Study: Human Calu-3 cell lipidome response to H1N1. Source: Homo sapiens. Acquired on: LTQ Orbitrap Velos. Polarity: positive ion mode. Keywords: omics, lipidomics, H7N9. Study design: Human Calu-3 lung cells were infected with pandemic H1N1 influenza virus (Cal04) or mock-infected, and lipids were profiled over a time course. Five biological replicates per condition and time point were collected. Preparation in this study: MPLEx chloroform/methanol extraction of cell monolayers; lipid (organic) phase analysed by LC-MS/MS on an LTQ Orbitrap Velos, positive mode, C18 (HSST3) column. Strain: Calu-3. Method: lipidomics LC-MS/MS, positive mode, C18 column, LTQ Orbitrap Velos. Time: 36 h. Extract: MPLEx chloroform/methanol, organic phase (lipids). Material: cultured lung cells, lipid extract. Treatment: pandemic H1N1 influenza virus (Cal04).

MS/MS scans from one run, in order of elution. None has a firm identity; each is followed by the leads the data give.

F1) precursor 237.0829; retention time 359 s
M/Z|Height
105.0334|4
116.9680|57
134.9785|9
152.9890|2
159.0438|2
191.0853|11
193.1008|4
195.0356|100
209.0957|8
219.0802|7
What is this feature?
Reads as calcium adduct ion (CaC8H21O3S+). A better scan would help confirm this. Estimated probability 0.91.

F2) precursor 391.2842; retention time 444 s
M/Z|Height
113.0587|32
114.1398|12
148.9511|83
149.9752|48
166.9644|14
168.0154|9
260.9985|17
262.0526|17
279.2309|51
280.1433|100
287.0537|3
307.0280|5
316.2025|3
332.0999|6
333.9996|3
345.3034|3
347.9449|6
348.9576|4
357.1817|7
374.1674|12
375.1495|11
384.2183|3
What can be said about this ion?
Main product ions: 279.2309 C18H31O2+, 113.0587 C6H9O2+. Ion formula probably C24H39O4+. Some main peaks are unassigned, so the spectrum may be mixed.

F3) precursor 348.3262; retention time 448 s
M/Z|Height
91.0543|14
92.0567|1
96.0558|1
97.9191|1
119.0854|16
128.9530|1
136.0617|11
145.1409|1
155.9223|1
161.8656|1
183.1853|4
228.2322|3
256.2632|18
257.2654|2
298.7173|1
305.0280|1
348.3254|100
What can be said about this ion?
Fragment formulas: 256.2632 C16H34NO+, 228.2322 C14H30NO+, 119.0854 C9H11+, 91.0543 C7H7+. Ion formula probably C23H42NO+. Estimated probability 0.51.

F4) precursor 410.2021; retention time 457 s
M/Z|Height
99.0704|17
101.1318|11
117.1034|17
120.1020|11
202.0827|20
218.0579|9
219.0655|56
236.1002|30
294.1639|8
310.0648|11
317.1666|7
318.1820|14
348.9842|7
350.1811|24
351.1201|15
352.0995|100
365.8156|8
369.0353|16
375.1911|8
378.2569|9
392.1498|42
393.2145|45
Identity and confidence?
Mass differences fit C2H4O2 to 350.1811. Fragments with one fitting formula: 120.1020 C5H14NO2+, 101.1318 C7H17+.

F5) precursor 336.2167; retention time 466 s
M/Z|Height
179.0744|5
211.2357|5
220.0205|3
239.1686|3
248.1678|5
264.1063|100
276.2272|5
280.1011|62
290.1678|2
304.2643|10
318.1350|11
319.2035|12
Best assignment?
Composition C19H30NO4+; not identified further. A better scan would help confirm this. Some main peaks are unassigned, so the spectrum may be mixed.

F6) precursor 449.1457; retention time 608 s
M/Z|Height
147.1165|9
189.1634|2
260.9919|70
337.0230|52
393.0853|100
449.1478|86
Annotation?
Fragments with one fitting formula: 147.1165 C11H15+. Candidate ion formulas, none certain: C21H26N2O7P+ (87% of fragment height).

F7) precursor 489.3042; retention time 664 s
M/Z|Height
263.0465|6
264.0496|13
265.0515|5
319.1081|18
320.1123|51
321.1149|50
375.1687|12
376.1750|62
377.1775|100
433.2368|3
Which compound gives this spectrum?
Ion formula probably C29H44O4P+. The selected precursor is its M+2 isotope peak.

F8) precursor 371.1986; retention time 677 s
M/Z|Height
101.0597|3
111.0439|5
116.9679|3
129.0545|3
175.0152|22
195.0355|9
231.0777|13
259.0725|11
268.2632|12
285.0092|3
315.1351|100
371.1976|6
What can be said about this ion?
Mass differences fit C4H8 to 315.1351. Candidate ion formulas, none certain: C19H32O5P+ (82% of fragment height).

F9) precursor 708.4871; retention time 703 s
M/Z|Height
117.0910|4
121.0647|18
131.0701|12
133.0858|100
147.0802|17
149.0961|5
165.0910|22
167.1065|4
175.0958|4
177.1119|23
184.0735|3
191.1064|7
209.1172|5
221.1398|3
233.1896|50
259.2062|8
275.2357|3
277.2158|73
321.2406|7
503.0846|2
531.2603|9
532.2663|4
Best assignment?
Peaks explained: 277.2158 C18H29O2+, 233.1896 C16H25O+, 177.1119 C8H17O4+, 133.0858 C6H13O3+. Ion C36H70NO12+, likely [M+NH4]+ of C36H66O12; structure open. Estimated probability 0.89.
Possible structures for C36H66O12 [M+NH4]+ (probability): Octoxynol-11, CC(C)(C)CC(C)(C)c1ccc(OCCOCCOCCOCCOCCOCCOCCOCCOCCOCCOCCO)cc1 26%; CCCCCCCCc1ccc(OCCOCCOCCOCCOCCOCCOCCOCCOCCOCCOCCO)cc1 20%; not listed 54%

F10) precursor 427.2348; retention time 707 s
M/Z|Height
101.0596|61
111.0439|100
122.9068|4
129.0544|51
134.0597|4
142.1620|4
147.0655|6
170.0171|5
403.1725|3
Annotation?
Fragments with one fitting formula: 101.0596 C5H9O2+. Candidate ion formulas, none certain: C23H31N4O4+ (79% of fragment height).

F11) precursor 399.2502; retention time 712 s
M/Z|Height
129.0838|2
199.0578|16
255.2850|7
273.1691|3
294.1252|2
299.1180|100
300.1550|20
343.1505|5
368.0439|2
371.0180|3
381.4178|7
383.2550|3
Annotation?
Composition C18H40O7P+; not identified further. A better scan would help confirm this. Some main peaks are unassigned, so the spectrum may be mixed.

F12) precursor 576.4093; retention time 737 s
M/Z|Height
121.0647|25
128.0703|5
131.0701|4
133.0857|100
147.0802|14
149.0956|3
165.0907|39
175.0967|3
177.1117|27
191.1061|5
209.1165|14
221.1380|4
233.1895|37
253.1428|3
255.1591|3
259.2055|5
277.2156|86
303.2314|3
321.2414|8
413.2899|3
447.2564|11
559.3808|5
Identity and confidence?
Assigned ions: 277.2156 C18H29O2+, 233.1895 C16H25O+, 177.1117 C8H17O4+, 165.0907 C10H13O2+, 133.0857 C6H13O3+, 121.0647 C8H9O+. [M+NH4]+ of C30H54O9; best candidate, uncertain: Anapoe-X-114, CC(C)(C)CC(C)(C)c1ccc(OCCOCCOCCOCCOCCOCCOCCOCCO)cc1. Likely class: Benzene and substituted derivatives. Estimated probability 0.61.
Possible structures for C30H54O9 [M+NH4]+ (probability): Anapoe-X-114, CC(C)(C)CC(C)(C)c1ccc(OCCOCCOCCOCCOCCOCCOCCOCCO)cc1 61%; not listed 39%

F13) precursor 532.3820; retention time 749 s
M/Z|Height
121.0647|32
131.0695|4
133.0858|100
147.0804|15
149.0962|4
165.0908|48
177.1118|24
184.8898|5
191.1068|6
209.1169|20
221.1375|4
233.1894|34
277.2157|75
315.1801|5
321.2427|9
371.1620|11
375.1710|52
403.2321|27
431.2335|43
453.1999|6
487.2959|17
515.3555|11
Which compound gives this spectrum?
Mass differences fit NH3 to 515.3555. Peaks explained: 277.2157 C18H29O2+, 233.1894 C16H25O+, 165.0908 C10H13O2+, 121.0647 C8H9O+. Tentatively CC(C)(C)CC(C)(C)c1ccc(OCCOCCOCCOCCOCCOCCOCCO)cc1 or a related isomer (C28H50O8, [M+NH4]+). Likely class: Benzene and substituted derivatives. Estimated probability 0.52.
Possible structures for C28H50O8 [M+NH4]+ (probability): CC(C)(C)CC(C)(C)c1ccc(OCCOCCOCCOCCOCCOCCOCCO)cc1 43%; not listed 57%

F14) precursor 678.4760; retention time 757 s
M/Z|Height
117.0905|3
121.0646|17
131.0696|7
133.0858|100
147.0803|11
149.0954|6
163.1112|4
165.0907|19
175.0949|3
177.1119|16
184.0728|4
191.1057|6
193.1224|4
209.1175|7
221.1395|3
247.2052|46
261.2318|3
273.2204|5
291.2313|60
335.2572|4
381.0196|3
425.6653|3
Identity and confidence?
Peaks explained: 291.2313 C19H31O2+, 133.0858 C6H13O3+. Tentatively CCCCCCCCCc1ccc(OCCOCCOCCOCCOCCOCCOCCOCCOCCOCCO)cc1 or a related isomer (C35H64O11, [M+NH4]+). Likely class: Phenol ethers. Estimated probability 0.52.
Possible structures for C35H64O11 [M+NH4]+ (probability): CCCCCCCCCc1ccc(OCCOCCOCCOCCOCCOCCOCCOCCOCCOCCO)cc1 18%; CC(C)CC(C)CC(C)c1ccc(OCCOCCOCCOCCOCCOCCOCCOCCOCCOCCO)cc1 6%; CCC(C)CCC(CC)c1ccc(OCCOCCOCCOCCOCCOCCOCCOCCOCCOCCO)cc1 6%; CCCCCCC(C)(C)c1ccc(OCCOCCOCCOCCOCCOCCOCCOCCOCCOCCO)cc1 4%; CC(C)CCCCCCc1ccc(OCCOCCOCCOCCOCCOCCOCCOCCOCCOCCO)cc1 3%; not listed 63%

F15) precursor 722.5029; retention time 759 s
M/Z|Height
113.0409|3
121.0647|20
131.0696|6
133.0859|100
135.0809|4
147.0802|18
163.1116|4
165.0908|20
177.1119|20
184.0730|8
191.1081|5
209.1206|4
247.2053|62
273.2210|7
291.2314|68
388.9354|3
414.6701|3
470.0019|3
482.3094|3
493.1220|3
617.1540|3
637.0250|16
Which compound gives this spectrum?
Assigned ions: 291.2314 C19H31O2+, 247.2053 C17H27O+, 177.1119 C8H17O4+, 165.0908 C10H13O2+, 133.0859 C6H13O3+, 121.0647 C8H9O+. Tentatively CCCCCCCCCc1ccc(OCCOCCOCCOCCOCCOCCOCCOCCOCCOCCOCCO)cc1 or a related isomer (C37H68O12, [M+NH4]+). Likely class: Phenol ethers. Estimated probability 0.52.
Possible structures for C37H68O12 [M+NH4]+ (probability): CCCCCCCCCc1ccc(OCCOCCOCCOCCOCCOCCOCCOCCOCCOCCOCCO)cc1 22%; CCCCCCC(C)(C)c1ccc(OCCOCCOCCOCCOCCOCCOCCOCCOCCOCCOCCO)cc1 5%; CCC(C)CCC(CC)c1ccc(OCCOCCOCCOCCOCCOCCOCCOCCOCCOCCOCCO)cc1 5%; CCCCCC(C)(CC)c1ccc(OCCOCCOCCOCCOCCOCCOCCOCCOCCOCCOCCO)cc1 4%; not listed 64%

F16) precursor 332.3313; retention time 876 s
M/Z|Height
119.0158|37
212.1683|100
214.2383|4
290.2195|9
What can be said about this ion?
Composition C23H42N+; not identified further. A better scan would help confirm this.

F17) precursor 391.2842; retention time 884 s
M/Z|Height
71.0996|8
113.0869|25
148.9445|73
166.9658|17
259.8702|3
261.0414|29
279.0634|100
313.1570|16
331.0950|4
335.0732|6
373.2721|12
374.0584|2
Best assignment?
Ion formula probably C24H39O4+. Some main peaks are unassigned, so the spectrum may be mixed.

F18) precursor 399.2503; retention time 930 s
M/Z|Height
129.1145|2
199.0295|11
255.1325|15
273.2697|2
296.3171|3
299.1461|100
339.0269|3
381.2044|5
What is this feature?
Composition C18H40O7P+; not identified further. A better scan would help confirm this. Some main peaks are unassigned, so the spectrum may be mixed.

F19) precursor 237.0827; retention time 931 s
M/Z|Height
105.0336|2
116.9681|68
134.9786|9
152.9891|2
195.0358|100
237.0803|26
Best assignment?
Reads as calcium adduct ion (CaC8H21O3S+). Estimated probability 0.93.

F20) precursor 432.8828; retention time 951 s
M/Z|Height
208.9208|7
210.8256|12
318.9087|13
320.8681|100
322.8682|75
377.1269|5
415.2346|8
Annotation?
Likely inorganic or metal-containing ion. A better scan would help confirm this. Estimated probability 0.77.

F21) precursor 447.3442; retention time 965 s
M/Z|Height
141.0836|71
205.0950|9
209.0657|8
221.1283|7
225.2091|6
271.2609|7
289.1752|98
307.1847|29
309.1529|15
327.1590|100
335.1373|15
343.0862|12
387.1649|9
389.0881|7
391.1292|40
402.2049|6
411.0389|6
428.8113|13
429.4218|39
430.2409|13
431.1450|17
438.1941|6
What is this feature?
Ion formula probably C28H47O4+. A better scan would help confirm this. Some main peaks are unassigned, so the spectrum may be mixed.

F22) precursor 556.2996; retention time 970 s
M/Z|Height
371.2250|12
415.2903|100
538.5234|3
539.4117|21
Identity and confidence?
Ion formula probably C28H47NO8P+.
